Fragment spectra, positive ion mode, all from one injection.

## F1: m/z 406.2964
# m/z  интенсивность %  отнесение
95.0863  5  C7H11+
105.0701  6  C8H9+
107.0841  4
131.0863  6  C10H11+
133.0978  6
135.1164  5  C10H15+
145.1021  7  C11H13+
147.1172  6  C11H15+
149.1342  6
157.0985  5
159.1165  13  C12H15+
161.1351  5
179.1084  6
341.2517  4
353.2459  18
354.2518  6
370.2736  12  C24H36NO2+ (loss of 2 H2O)
371.2627  5
387.0770  8
388.2853  74  C24H38NO3+ (loss of H2O)
389.2883  19
406.2954  100  C24H40NO4+ precursor
What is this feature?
The ion is C24H40NO4+. This scan alone may not settle the call. Elutes at 4.5 min.

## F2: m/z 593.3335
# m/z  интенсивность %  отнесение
343.1662  100  C19H23N2O4+
344.1729  81  C19H24N2O4+•
345.1763  17
346.1790  2
466.2347  5  C26H32N3O5+ (loss of C7H13NO)
467.2417  5  C28H35O6+ (loss of C5H10N4)
468.2502  17  C26H34N3O5+ (loss of C7H11NO)
469.2564  14  C26H35N3O5+•
470.2612  4
591.3185  14
593.3340  29  C33H45N4O6+ precursor
What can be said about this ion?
Likely formula C33H44N4O6 ([M+H]+, ion C33H45N4O6+). Class: Tetrapyrroles and derivatives. Elutes at 4.4 min.
Chance of each structure for C33H44N4O6 [M+H]+: CCC1=C(C)C(=O)NC1CC1=NC(=Cc2[nH]c(CC3NC(=O)C(CC)C3C)c(C)c2CCC(=O)O)C(CCC(=O)O)=C1C (in silico): 12%; CCC=C(C)C(Cc1[nH]c(C=C2N=C(CC3NC(=O)C(C)=C3CC)C(C)=C2CCC(=O)O)c(CCC(=O)O)c1C)NC=O: 4%; not listed: 84%

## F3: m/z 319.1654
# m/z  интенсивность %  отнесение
105.0706  7  C8H9+
107.0481  12
107.0865  5  C8H11+
114.0657  5
120.0830  10
124.0746  7
131.0860  5  C10H11+ (loss of C7H12N2O4)
133.0663  6
134.0603  24  C8H8NO+ (loss of C9H15NO3)
135.0661  6
136.0765  8  C8H10NO+ (loss of C9H13NO3)
148.0758  100  C9H10NO+ (loss of C8H13NO3)
149.0781  6
150.0898  6
157.1019  5  C12H13+ (loss of C5H10N2O4)
166.0878  46
176.0728  15
177.0766  8
194.0815  60  C10H12NO3+ (loss of C7H11NO)
195.0839  8
259.1454  9  C15H19N2O2+ (loss of C2H4O2)
283.1497  5
Annotation?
Likely formula C17H22N2O4 ([M+H]+, ion C17H23N2O4+). Elutes at 4.2 min.

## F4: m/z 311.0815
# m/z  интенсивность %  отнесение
92.0495  27  C6H6N+ (piece *c1ccc(N)cc1)
93.0577  2
108.0445  40  C6H6NO+
109.0465  4
110.0582  3
120.0814  2
125.0588  2
126.0656  2
127.0497  5  C5H7N2O2+ (loss of C7H8N2O2S)
141.0541  3
154.0619  11  C6H8N3O2+ (piece *Nc1cc(OC)nc(OC)n1)
155.0693  8
156.0120  36  C6H6NO2S+ (piece *S(=O)(=O)c1ccc(N)cc1)
156.0770  100  C6H10N3O2+ (piece *Nc1cc(OC)nc(OC)n1)
157.0127  3
157.0802  10
173.0592  9
218.0237  6  C6H8N3O4S+ (piece *S(=O)(=O)Nc1cc(OC)nc(OC)n1)
230.0788  5
231.0854  2
245.1043  10  C12H13N4O2+ (loss of H2O2S)
311.0834  20  C12H15N4O4S+ precursor
What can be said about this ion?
[M+H]+ of C12H14N4O4S, probably Sulfadimethoxine, COc1cc(NS(=O)(=O)c2ccc(N)cc2)nc(OC)n1. Class: Benzene and substituted derivatives. Elutes at 4.3 min.
Chance of each structure for C12H14N4O4S [M+H]+: Sulfadimethoxine, COc1cc(NS(=O)(=O)c2ccc(N)cc2)nc(OC)n1: 79%; sulphamoprine, COc1cc(OC)nc(NS(=O)(=O)c2ccc(N)cc2)n1: 9%; Sulfadoxine, COc1ncnc(NS(=O)(=O)c2ccc(N)cc2)c1OC: 5%; not listed: 7%

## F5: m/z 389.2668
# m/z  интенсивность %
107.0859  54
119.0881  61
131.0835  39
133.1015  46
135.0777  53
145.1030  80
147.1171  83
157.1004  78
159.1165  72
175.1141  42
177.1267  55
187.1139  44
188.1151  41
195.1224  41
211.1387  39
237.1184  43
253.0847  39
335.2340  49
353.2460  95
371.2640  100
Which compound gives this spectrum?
Best ion formula, uncertain: C24H37O4+. This scan alone may not settle the call. Elutes at 4.5 min.

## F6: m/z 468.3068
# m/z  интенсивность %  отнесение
84.0806  8  C5H10N+
86.0965  10  C5H12N+
110.0708  54  C5H8N3+
111.0741  8
120.0818  18  C8H10N+
130.0848  6
136.0758  8  C8H10NO+
156.0777  100  C6H10N3O2+
157.0807  8
159.0918  14  C10H11N2+
166.0858  10  C9H12NO2+
180.1016  24  C10H14NO2+
344.1566  13
345.1785  30
346.1808  7
420.2837  17
422.2995  13
465.2003  29
465.2630  7
466.2012  14
466.2938  28
468.3089  61  C24H42N3O6+ precursor
Best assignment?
Best ion formula, uncertain: C24H42N3O6+. This scan alone may not settle the call. Elutes at 4.3 min.

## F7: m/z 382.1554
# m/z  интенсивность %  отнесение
134.0488  2
165.0216  2
169.1077  2
182.0500  100  C6H8N5S+
183.0548  9
184.0461  5  C5H6N5O3+ (loss of C11H18OS)
194.0506  28  C7H8N5S+ (loss of C9H16O4)
195.0479  3
250.1119  71  C11H16N5S+ (piece *n1cnc2c(NCC=C(C)C)nc(SC)nc21)
251.1129  6
252.1083  2
293.2112  2
367.1822  4
379.2429  2
380.2821  2
382.1584  8  C16H24N5O4S+ precursor
Best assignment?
[M+H]+ of C16H23N5O4S, probably CSc1nc(NCC=C(C)C)c2ncn(C3OC(CO)C(O)C3O)c2n1. Class: Purine nucleosides. Elutes at 4.8 min.
Chance of each structure for C16H23N5O4S [M+H]+: CSc1nc(NCC=C(C)C)c2ncn(C3OC(CO)C(O)C3O)c2n1: 74%; not listed: 26%

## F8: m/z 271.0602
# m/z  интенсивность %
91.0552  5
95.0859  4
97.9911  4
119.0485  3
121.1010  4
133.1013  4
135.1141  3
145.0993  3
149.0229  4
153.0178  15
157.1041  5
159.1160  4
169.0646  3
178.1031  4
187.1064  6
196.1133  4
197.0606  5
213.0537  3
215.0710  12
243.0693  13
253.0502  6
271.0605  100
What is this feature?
The ion is C15H11O5+. Elutes at 4.7 min.

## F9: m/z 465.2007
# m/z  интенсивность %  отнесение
86.0959  7  C5H12N+
104.0532  5
110.0709  19
120.0806  10  C8H10N+
133.0321  10
149.0594  3  C9H9O2+
150.0595  7
156.0772  29
159.0926  3  C10H11N2+
180.1051  4
271.1367  4
285.1602  8  C17H21N2O2+ (loss of C7H9NaO4)
343.1685  6  C22H24NaO2+ (loss of C2H6N2O4)
344.1733  25
345.1706  5  C20H25O5+ (loss of C4H5N2NaO)
383.1880  3  C23H27O5+ (loss of CH3N2NaO)
420.2845  5
448.2872  4
448.3456  4
462.3071  3
463.2500  6
465.2013  100  C24H30N2NaO6+ precursor
Annotation?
Likely formula C24H30N2O6 ([M+Na]+, ion C24H30N2NaO6+). Class: Cinnamic acids and derivatives. This ion alone may not settle the call. Elutes at 4.2 min.

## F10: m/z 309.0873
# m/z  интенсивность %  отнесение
81.0686  2
84.0808  4
107.0866  3
119.0855  3
137.0607  5
180.0826  3
192.1378  3
205.0755  5  C14H9N2+ (loss of C3H4O4)
206.0844  11  C14H10N2+•
207.0914  9  C14H11N2+ (loss of C3H2O4)
208.0782  3
208.1038  2
217.0760  5  C15H9N2+ (loss of C2H4O4)
232.0613  4
234.0789  3
235.0860  10  C15H11N2O+ (loss of C2H2O3)
263.0828  100  C16H11N2O2+ (loss of CH2O2)
264.0869  11
265.0911  2
281.0944  14
292.2309  8
309.0875  8  C17H13N2O4+ precursor
Which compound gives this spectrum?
[M+H]+ of C17H12N2O4, probably Flazin, O=C(O)c1cc2c([nH]c3ccccc32)c(-c2ccc(CO)o2)n1. Elutes at 4.4 min.
Chance of each structure for C17H12N2O4 [M+H]+: Flazin, O=C(O)c1cc2c([nH]c3ccccc32)c(-c2ccc(CO)o2)n1: 80%; not listed: 20%

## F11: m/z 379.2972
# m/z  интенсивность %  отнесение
109.0996  13
135.0800  15  C9H11O+
147.0807  40  C10H11O+
151.0760  23  C9H11O2+
161.0974  21  C11H13O+
163.0763  34  C10H11O2+
175.0754  27  C11H11O2+
175.1127  24  C12H15O+
185.0969  18  C13H13O+ (loss of C9H26N2O2)
189.0913  14  C12H13O2+ (loss of C10H26N2O)
199.1112  15  C14H15O+ (loss of C8H24N2O2)
203.1074  18  C13H15O2+ (loss of C9H24N2O)
206.1185  13  C12H16NO2+ (loss of C10H23NO)
227.1802  19
245.1912  34  C17H25O+ (loss of C5H14N2O2)
255.1756  20
273.1858  37
290.2125  15  C18H28NO2+ (loss of C4H11NO)
344.2596  100  C22H34NO2+ (loss of H2O + NH3)
345.2637  20
361.2864  95  C22H37N2O2+ (loss of H2O)
362.2888  19
What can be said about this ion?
Likely formula C22H38N2O3 ([M+H]+, ion C22H39N2O3+). Elutes at 5.1 min.

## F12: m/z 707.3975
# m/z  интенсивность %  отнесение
86.0965  57  C5H12N+
120.0805  24  C8H10N+
201.1254  19  C12H15N3+•
219.1388  11  C14H19O2+
229.1195  69
233.1655  52  C14H21N2O+
261.1608  59  C15H21N2O2+
262.1645  8
314.2087  17  C15H28N3O4+
330.1311  25  C13H20N3O7+
342.2039  100  C16H28N3O5+
343.2053  19
366.2024  10  C18H28N3O5+
376.1872  31  C19H26N3O5+
461.2774  23
477.1956  10  C17H29N6O10+
489.2725  67
490.2740  16
574.3626  12
602.3570  19  C31H48N5O7+ (loss of C3H7NO3)
603.3600  9
707.3983  10  C34H55N6O10+ precursor
What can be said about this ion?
Likely formula C34H54N6O10 ([M+H]+, ion C34H55N6O10+). Elutes at 4.3 min.

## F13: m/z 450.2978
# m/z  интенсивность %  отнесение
83.0624  3
84.0805  5  C5H10N+
86.0973  4  C5H12N+
95.0599  5  C5H7N2+
110.0717  35  C5H8N3+
111.0732  4
112.0852  6
120.0794  4
136.0640  10  C7H8N2O+•
156.0774  22  C6H10N3O2+
173.1288  4  C8H17N2O2+
180.1036  6
203.1448  3
337.2072  4
369.0689  18
387.0762  21
404.2903  31  C23H38N3O3+ (loss of CH2O2)
405.2958  10
406.3059  5  C23H40N3O3+ (loss of CO2)
447.2622  5
448.2857  6
450.2993  100  C24H40N3O5+ precursor
What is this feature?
Likely formula C24H39N3O5 ([M+H]+, ion C24H40N3O5+). Elutes at 4.5 min.

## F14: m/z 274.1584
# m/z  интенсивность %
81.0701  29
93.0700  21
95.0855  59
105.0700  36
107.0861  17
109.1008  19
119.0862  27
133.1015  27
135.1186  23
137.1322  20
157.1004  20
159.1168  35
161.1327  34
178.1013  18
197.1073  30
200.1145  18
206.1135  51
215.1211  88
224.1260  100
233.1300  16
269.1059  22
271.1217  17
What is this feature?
Fragments with one fitting formula: 159.1168 C12H15+, 137.1322 C10H17+, 133.1015 C10H13+, 119.0862 C9H11+, 109.1008 C8H13+, 107.0861 C8H11+, 105.0700 C8H9+, 95.0855 C7H11+, 93.0700 C7H9+, 81.0701 C6H9+. Formula: undetermined. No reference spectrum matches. Elutes at 5.0 min.

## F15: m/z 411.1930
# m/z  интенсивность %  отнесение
84.0814  3
91.0548  2
117.0326  3
119.0479  3
120.0812  2
145.0282  31  C9H5O2+
146.0287  2
147.0444  40  C9H7O2+ coumaroyl acylium
148.0476  4
149.0565  3
177.0552  100  C10H9O3+ feruloyl acylium
178.0581  8
201.0909  2
218.1180  3
235.0679  2
235.1432  10  C13H19N2O2+ (piece *NCCCCNC(=O)C=Cc1ccc(O)cc1)
265.1541  6  C14H21N2O3+ (loss of C9H6O2)
291.0832  2
370.8786  3
408.2769  5
409.2182  2
409.2704  3
What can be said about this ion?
[M+H]+ of C23H26N2O5, probably COc1cc(C=CC(=O)NCCCCNC(=O)C=Cc2ccc(O)cc2)ccc1O. Elutes at 4.3 min.
Chance of each structure for C23H26N2O5 [M+H]+: COc1cc(C=CC(=O)NCCCCNC(=O)C=Cc2ccc(O)cc2)ccc1O: 71%; Coumaroyl feruloylputrescine, COc1cc(C=CC(=O)N(CCCCN)C(=O)C=Cc2ccc(O)cc2)ccc1O: 4%; not listed: 25%

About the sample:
Species: Mus musculus
Mass spectrometer: maXis
Study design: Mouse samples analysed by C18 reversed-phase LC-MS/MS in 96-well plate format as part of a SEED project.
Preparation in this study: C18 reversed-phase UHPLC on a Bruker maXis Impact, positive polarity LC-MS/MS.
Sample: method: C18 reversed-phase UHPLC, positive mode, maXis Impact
Project: SEED - select analysis files
